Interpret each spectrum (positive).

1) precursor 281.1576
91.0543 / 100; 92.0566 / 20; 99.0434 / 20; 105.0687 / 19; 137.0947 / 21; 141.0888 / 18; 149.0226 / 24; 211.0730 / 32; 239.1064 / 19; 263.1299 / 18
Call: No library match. Formula: undetermined. Low-mass fragments fit 91.0543 C7H7+. Commonly read as 91.0543 (benzyl or tropylium), though other structures fit. RT 4.9 min.

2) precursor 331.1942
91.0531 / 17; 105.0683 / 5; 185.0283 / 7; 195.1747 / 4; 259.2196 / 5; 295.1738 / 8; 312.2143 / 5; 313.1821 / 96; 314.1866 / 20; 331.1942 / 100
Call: Best ion formula, uncertain: C17H31O4S+. This ion alone may not settle the call. RT 4.9 min.
Annotated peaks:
m/z 195.1747 C13H23O+
m/z 295.1738 C17H27O2S+ (loss of 2 H2O)
m/z 313.1821 C17H29O3S+ (loss of H2O)

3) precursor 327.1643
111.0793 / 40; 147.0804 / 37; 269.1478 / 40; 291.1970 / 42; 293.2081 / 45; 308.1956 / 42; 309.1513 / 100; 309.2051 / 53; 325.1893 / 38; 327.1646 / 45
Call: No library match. Formula: undetermined. RT 4.7 min.

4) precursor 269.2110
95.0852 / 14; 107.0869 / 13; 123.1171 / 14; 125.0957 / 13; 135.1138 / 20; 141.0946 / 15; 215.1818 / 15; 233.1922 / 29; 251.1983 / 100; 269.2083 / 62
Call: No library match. Formula: undetermined. Low-mass fragments fit 123.1171 C9H15+, 95.0852 C7H11+. RT 5.0 min.

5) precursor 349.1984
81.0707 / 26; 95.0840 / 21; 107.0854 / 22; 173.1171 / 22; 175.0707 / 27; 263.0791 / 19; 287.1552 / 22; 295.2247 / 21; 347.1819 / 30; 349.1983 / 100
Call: Best ion formula, uncertain: C18H30NaO5+. This ion alone may not settle the call. Some main peaks are unassigned, so the spectrum may be mixed. RT 4.5 min.

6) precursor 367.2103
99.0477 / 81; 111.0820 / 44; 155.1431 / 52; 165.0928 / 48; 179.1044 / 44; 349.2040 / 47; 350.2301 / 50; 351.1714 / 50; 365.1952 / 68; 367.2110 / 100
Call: Best ion formula, uncertain: C20H31O6+. A better scan would help confirm this. Some main peaks are unassigned, so the spectrum may be mixed. RT 4.7 min.

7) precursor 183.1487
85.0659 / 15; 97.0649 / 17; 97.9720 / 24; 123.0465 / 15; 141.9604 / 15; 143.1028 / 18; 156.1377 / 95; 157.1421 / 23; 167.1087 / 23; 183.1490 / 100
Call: Best ion formula, uncertain: C10H19N2O+. A better scan would help confirm this. RT 4.8 min.

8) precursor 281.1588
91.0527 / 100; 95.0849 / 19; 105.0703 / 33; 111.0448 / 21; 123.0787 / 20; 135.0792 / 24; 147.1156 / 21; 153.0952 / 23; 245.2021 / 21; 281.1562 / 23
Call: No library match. Formula: undetermined. Low-mass fragments fit 111.0448 C6H7O2+, 105.0703 C8H9+. RT 4.9 min.

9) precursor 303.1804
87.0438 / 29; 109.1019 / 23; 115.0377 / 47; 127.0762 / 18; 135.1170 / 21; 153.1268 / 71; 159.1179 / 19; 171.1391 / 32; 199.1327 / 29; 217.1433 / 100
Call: Composition C15H27O6+; not identified further. RT 4.7 min.

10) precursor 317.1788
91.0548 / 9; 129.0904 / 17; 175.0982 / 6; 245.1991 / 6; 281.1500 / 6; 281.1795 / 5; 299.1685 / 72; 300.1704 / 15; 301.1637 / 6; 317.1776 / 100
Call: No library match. Formula candidates: C16H29O4S+ (48% of fragment height). Losses from the precursor: H2O to 299.1685. Low-mass fragments fit 91.0548 C7H7+. RT 4.8 min.

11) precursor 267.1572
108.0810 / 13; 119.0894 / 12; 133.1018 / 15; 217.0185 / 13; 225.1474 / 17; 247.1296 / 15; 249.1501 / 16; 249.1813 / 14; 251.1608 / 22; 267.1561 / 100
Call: Best ion formula, uncertain: C13H24NaO4+. A better scan would help confirm this. RT 4.6 min.

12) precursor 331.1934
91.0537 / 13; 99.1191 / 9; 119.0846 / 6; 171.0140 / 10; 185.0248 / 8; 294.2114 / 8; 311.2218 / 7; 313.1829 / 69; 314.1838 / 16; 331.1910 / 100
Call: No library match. Formula: undetermined. Losses from the precursor: H2O to 313.1829. Low-mass fragments fit 91.0537 C7H7+. Commonly read as 91.0537 (benzyl or tropylium), though other structures fit. RT 4.9 min.

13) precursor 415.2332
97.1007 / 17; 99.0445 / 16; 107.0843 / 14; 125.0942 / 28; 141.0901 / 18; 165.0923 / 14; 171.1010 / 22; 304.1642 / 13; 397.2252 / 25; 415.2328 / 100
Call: Best ion formula, uncertain: C21H35O8+. This ion alone may not settle the call. RT 4.6 min.

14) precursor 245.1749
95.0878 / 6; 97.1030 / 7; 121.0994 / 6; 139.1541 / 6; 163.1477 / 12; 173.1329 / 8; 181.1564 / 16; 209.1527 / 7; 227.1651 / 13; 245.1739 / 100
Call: Composition C13H25O4+; not identified further. RT 4.9 min.

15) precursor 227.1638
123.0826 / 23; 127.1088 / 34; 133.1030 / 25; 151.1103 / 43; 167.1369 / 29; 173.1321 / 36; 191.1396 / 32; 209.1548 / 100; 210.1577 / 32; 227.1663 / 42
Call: Composition C13H23O3+; not identified further. Some main peaks are unassigned, so the spectrum may be mixed. RT 4.8 min.

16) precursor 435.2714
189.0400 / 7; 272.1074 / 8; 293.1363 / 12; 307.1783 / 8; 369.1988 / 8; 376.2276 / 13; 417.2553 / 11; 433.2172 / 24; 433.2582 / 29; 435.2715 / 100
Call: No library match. Formula: undetermined. RT 4.5 min.

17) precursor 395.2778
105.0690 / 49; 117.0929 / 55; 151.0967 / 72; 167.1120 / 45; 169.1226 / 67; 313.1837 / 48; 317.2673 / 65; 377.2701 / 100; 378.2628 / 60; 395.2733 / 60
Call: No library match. Formula: undetermined. RT 4.9 min.

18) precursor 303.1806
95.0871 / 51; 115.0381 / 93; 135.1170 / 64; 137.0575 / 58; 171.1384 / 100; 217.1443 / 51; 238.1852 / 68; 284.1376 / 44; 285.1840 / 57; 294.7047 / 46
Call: Best ion formula, uncertain: C15H27O6+. Some main peaks are unassigned, so the spectrum may be mixed. RT 4.7 min.

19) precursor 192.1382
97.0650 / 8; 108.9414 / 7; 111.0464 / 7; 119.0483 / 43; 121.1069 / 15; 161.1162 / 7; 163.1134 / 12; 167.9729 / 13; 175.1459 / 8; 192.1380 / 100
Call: Composition C12H18NO+; not identified further. RT 4.6 min.

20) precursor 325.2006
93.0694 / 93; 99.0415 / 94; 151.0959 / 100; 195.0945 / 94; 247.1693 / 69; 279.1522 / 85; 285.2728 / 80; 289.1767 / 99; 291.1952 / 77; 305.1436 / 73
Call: Composition C18H29O5+; not identified further. A better scan would help confirm this. Some main peaks are unassigned, so the spectrum may be mixed. RT 4.6 min.

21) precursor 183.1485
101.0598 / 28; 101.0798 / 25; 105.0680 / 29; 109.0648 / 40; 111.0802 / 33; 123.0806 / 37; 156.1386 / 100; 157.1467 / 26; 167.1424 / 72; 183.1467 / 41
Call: Best ion formula, uncertain: C10H19N2O+. A better scan would help confirm this. RT 4.8 min.

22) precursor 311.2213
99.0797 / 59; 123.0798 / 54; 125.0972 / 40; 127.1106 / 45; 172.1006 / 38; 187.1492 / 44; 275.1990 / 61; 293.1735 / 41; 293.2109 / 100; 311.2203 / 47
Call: C18H31O4+; most likely C18H30O4 as [M+H]+. No structure assigned. Some main peaks are unassigned, so the spectrum may be mixed. RT 4.7 min.

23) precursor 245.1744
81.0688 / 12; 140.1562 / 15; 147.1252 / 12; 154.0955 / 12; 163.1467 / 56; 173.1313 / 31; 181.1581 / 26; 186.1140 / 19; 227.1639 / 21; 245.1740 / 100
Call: Best ion formula, uncertain: C13H25O4+. RT 5.0 min.

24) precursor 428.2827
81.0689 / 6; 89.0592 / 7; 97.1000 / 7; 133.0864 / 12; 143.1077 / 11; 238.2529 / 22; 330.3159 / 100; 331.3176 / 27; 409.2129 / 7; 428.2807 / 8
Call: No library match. Formula: undetermined. Low-mass fragments fit 143.1077 C8H15O2+, 133.0864 C6H13O3+, 89.0592 C4H9O2+. RT 4.8 min.

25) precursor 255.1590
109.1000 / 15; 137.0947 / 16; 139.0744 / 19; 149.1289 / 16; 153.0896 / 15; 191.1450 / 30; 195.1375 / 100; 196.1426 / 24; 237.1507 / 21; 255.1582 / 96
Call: Best ion formula, uncertain: C14H23O4+. A better scan would help confirm this. RT 4.8 min.

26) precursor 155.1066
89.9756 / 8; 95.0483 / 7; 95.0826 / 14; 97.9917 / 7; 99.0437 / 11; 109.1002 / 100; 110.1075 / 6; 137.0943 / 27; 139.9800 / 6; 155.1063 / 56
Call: Composition C9H15O2+; not identified further. A better scan would help confirm this. RT 4.7 min.
Annotated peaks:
m/z 95.0483 C6H7O+ (loss of C3H8O)
m/z 99.0437 C5H7O2+ (loss of C4H8)
m/z 109.1002 C8H13+ (loss of CH2O2)
m/z 155.1063 C9H15O2+ precursor

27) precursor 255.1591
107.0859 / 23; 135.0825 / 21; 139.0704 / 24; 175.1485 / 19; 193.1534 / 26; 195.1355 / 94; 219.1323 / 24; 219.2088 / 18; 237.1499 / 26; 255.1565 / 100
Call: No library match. Formula: undetermined. Low-mass fragments fit 107.0859 C8H11+. RT 4.9 min.

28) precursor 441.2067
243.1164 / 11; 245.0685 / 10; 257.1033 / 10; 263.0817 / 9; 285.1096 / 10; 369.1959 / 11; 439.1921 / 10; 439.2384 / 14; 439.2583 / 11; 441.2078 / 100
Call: Best ion formula, uncertain: C20H34NaO9+. This ion alone may not settle the call. RT 4.5 min.

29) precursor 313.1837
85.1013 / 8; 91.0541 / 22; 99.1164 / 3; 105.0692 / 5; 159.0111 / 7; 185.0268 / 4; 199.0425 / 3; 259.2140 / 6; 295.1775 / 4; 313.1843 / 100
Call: Best ion formula, uncertain: C17H29O3S+. RT 4.9 min.
Annotated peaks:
m/z 85.1013 C6H13+
m/z 91.0541 C7H7+
m/z 99.1164 C7H15+
m/z 105.0692 C8H9+
m/z 159.0111 C6H7O3S+
m/z 185.0268 C8H9O3S+
m/z 199.0425 C9H11O3S+
m/z 313.1843 C17H29O3S+ precursor

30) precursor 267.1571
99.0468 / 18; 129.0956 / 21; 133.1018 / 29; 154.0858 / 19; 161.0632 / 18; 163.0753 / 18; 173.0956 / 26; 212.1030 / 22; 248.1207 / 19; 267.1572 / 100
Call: Best ion formula, uncertain: C13H24NaO4+. A better scan would help confirm this. Some main peaks are unassigned, so the spectrum may be mixed. RT 4.6 min.

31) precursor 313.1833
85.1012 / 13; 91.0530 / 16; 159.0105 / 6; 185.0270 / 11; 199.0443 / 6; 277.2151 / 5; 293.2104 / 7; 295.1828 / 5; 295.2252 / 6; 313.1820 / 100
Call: Best ion formula, uncertain: C17H29O3S+. RT 4.9 min.

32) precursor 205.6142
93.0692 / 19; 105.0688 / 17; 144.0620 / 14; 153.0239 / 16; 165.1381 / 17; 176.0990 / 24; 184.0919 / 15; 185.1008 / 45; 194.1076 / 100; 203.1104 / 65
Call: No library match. Formula: undetermined. RT 4.5 min.

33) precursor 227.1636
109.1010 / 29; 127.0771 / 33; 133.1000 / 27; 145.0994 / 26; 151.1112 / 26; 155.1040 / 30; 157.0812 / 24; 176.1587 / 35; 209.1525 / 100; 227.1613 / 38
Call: Best ion formula, uncertain: C13H23O3+. Some main peaks are unassigned, so the spectrum may be mixed. RT 4.8 min.

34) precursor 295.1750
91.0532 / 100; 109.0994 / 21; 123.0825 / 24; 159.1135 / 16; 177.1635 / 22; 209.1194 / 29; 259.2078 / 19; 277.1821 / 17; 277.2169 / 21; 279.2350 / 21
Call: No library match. Formula: undetermined. RT 5.0 min.

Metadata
Listed for the study as a whole: Homo sapiens, environmental samples
Mass spectrometer: maXis
Preparation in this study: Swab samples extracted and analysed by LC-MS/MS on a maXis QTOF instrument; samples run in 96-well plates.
This injection: material: house wall surface
Study: Amazon skin and environmental samples
